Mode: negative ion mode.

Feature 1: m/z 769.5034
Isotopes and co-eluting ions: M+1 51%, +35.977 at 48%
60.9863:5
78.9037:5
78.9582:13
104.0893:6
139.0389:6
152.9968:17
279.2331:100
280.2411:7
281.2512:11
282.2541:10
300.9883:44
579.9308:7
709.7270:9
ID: Ion formula probably C42H74O10P-. This scan alone may not settle the call. RT 8.3 min. CE 40.

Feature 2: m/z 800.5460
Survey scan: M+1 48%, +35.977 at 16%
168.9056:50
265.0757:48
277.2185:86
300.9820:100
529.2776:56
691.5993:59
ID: Ion formula probably C43H79NO10P-. RT 8.3 min. CE 40.

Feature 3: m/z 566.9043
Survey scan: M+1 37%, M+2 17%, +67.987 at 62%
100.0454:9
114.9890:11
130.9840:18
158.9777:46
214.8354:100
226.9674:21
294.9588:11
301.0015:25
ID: Likely inorganic or metal-containing ion. RT 8.3 min. CE 40.

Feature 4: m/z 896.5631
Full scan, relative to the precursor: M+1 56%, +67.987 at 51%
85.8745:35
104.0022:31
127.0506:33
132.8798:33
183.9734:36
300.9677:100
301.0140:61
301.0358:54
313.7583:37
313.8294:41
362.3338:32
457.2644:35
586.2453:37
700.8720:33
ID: Ion formula probably C46H84NNaO12P-. This ion alone may not settle the call. RT 8.3 min. CE 40.

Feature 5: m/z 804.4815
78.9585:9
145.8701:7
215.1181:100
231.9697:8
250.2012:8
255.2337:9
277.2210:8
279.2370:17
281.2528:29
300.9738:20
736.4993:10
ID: Ion formula probably C44H71NO10P-. The spectrum may be mixed. RT 8.3 min. CE 40.
Peaks: 78.9585: O3P- | 250.2012: C12H28NO4- | 300.9738: C10H6O9P-

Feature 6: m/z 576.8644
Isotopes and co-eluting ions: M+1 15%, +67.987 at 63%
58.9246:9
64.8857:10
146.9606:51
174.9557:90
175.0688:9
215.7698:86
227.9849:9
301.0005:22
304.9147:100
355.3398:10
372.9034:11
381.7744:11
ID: Likely inorganic or metal-containing ion. RT 8.3 min. CE 40.

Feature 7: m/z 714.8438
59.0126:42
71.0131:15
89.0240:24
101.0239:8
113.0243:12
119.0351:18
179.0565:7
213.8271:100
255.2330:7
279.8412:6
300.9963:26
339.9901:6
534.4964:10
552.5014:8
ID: Formula: undetermined. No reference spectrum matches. The spectrum may be mixed. RT 8.3 min. CE 40.

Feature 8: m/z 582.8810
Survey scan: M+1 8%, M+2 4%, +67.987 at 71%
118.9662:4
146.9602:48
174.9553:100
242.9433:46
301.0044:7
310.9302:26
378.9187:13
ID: Likely inorganic or metal-containing ion. RT 8.3 min. CE 40.

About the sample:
Sample origin: Triticum aestivum
MS platform: Thermo Q Exactive HF-X Orbitrap
Sample: method: negative polarity, C18; extract: 80% methanol; strain: Zhengmai 7698; material: grain; chromatography: Reversed phase; Thermo Hypersil GOLD C18 (100 x 2.1mm, 1.9um); sample source: wheat grains
Study: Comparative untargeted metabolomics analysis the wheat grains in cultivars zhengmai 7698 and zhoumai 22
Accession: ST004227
